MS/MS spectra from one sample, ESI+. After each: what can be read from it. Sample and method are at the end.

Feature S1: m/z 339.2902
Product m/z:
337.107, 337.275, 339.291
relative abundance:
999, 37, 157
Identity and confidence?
Tentative composition C21H39O3+. A better scan would help confirm this. Much of the strong signal is not assigned to this ion. Retention 7.4 min.

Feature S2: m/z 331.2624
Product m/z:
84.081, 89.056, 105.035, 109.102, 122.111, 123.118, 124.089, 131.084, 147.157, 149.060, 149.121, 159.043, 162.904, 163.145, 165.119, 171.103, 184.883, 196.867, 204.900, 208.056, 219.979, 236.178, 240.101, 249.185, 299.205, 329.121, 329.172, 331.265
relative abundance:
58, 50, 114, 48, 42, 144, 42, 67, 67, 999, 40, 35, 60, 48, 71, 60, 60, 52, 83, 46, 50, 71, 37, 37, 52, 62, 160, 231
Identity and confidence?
Tentative composition C22H35O2+. Retention 7.2 min.
Peaks: m/z 109.102 C8H13+; m/z 149.060 C9H9O2+; m/z 331.265 C22H35O2+ (precursor)

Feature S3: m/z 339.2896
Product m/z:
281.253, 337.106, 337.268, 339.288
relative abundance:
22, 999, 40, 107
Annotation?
Tentative composition C21H39O3+. A better scan would help confirm this. Much of the strong signal is not assigned to this ion. Retention 7.4 min.

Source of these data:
Organism or sample type: Homo sapiens
MS platform: impact
Clinical group: healthy
Extract: ethanol-water (9:1)
Material: feces
Method: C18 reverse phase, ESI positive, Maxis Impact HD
Time: day 6
Dataset: Malawi Legume Study
Tags: Stool, metabolomics
